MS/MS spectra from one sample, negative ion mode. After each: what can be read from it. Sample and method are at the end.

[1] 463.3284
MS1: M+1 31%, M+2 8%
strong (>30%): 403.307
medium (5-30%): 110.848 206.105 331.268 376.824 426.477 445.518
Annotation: Ion formula probably C24H47O8-. Confidence 0.67. Eluted at 689 s. CE 30.
Ranked candidates for C22H44O6 [M+CH3COO]-: 0.16 2-hexadecoxy-6-(hydroxymethyl)oxane-3,4,5-triol, CCCCCCCCCCCCCCCCOC1OC(CO)C(O)C(O)C1O; 0.84 not listed
Peak assignments: 403.307 C22H43O6- (loss of C2H4O2)

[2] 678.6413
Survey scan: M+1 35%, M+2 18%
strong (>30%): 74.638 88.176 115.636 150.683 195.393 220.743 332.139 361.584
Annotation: Ion formula probably C43H84NO4-. This scan alone may not settle the call. Some main peaks are unassigned, so the spectrum may be mixed. Eluted at 487 s. CE 30.

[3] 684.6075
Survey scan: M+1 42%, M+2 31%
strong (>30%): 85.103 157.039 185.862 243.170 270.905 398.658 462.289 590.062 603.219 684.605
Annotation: Ion formula probably C42H83ClNO3-. This ion alone may not settle the call. Some main peaks are unassigned, so the spectrum may be mixed. Eluted at 490 s. CE 30.

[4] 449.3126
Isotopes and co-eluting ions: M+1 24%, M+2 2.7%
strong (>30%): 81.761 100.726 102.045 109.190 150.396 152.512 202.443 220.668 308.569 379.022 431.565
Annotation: Ion formula probably C23H45O8-. This scan alone may not settle the call. Some main peaks are unassigned, so the spectrum may be mixed. Eluted at 681 s. CE 30.

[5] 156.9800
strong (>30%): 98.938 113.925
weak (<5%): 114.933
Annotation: Likely inorganic or metal-containing ion. Confidence 0.80. The spectrum may be mixed. Eluted at 477 s. CE 30.

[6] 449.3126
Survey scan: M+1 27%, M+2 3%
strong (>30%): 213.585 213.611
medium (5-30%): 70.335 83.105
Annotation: Ion formula probably C23H45O8-. This scan alone may not settle the call. Some main peaks are unassigned, so the spectrum may be mixed. Eluted at 678 s. CE 30.

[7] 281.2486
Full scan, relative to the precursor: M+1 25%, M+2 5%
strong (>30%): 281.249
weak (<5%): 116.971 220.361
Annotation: Likely inorganic or metal-containing ion. This scan alone may not settle the call. Confidence 0.78. Eluted at 438 s. CE 30.

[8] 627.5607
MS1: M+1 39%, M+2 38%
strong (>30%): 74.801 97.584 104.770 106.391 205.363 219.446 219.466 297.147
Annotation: Ion formula probably C38H76ClN2O2-. This ion alone may not settle the call. Some main peaks are unassigned, so the spectrum may be mixed. Eluted at 427 s. CE 30.

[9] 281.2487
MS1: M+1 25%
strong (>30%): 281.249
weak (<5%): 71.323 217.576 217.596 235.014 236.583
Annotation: Ion formula C18H33O2-; adduct and structure open. Possibly formed in the source. Eluted at 432 s. CE 30.

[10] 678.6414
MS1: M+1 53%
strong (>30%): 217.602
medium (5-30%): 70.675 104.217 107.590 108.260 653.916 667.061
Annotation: Ion formula probably C43H84NO4-. This scan alone may not settle the call. Some main peaks are unassigned, so the spectrum may be mixed. Eluted at 490 s. CE 30.

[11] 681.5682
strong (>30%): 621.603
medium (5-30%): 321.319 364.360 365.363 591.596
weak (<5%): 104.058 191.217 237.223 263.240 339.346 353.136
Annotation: Ion formula probably C41H77O7-. This scan alone may not settle the call. Some main peaks are unassigned, so the spectrum may be mixed. Eluted at 447 s. CE 30.

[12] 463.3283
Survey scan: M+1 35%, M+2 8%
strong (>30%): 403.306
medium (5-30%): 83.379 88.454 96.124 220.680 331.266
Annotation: Ion formula C24H47O8-; adduct and structure open. Class: Fatty Acyls. Confidence 0.97. Eluted at 675 s. CE 30.
Peak assignments: 403.306 C22H43O6- (loss of C2H4O2)

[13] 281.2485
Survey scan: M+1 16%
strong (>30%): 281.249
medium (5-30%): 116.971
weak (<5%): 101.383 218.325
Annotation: Likely inorganic or metal-containing ion. This scan alone may not settle the call. Confidence 0.78. Eluted at 526 s. CE 30.

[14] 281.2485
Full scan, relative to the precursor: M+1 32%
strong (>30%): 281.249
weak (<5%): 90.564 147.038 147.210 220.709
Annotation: Ion formula C18H33O2-; adduct and structure open. Possibly formed in the source. Eluted at 435 s. CE 30.

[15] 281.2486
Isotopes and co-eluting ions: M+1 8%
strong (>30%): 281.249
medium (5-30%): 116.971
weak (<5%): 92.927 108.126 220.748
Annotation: Likely inorganic or metal-containing ion. This scan alone may not settle the call. Confidence 0.78. Eluted at 487 s. CE 30.

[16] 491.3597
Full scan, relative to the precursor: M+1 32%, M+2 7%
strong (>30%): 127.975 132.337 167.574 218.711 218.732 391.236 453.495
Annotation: Ion formula probably C26H51O8-. This scan alone may not settle the call. Some main peaks are unassigned, so the spectrum may be mixed. Eluted at 683 s. CE 30.

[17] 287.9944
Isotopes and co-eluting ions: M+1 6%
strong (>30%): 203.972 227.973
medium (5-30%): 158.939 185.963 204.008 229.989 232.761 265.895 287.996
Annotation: Likely inorganic or metal-containing ion. Confidence 0.80. Eluted at 580 s. CE 30.

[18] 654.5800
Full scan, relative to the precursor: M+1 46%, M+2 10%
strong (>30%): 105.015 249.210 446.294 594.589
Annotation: Likely inorganic or metal-containing ion. This scan alone may not settle the call. Confidence 0.78. Eluted at 427 s. CE 30.

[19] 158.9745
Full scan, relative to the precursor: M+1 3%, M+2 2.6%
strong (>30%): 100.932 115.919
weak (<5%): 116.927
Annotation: Likely inorganic or metal-containing ion. Confidence 0.80. Eluted at 576 s. CE 30.

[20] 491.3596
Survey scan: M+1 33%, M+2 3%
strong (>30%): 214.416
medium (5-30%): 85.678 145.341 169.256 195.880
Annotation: Ion formula probably C26H51O8-. This scan alone may not settle the call. Some main peaks are unassigned, so the spectrum may be mixed. Eluted at 666 s. CE 30.

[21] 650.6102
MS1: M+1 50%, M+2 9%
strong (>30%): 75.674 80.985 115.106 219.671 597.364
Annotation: Ion formula probably C41H80NO4-. This scan alone may not settle the call. Some main peaks are unassigned, so the spectrum may be mixed. Eluted at 453 s. CE 30.

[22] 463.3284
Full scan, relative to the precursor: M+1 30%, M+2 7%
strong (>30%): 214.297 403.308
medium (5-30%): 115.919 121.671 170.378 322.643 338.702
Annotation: Ion formula probably C24H47O8-. This scan alone may not settle the call. Eluted at 686 s. CE 30.

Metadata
Organism or sample type: Homo sapiens
Acquired on: Thermo Q Exactive HF hybrid Orbitrap
Study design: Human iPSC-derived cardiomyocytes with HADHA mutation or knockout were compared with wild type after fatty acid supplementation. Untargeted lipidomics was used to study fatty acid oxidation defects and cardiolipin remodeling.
Treatment: fatty acid supplementation
Method: reversed phase C18, negative mode
Genotype: HADHA mutant
Time: 12 days
Material: iPSC-derived cardiomyocytes
Mass range: lowmz
Study: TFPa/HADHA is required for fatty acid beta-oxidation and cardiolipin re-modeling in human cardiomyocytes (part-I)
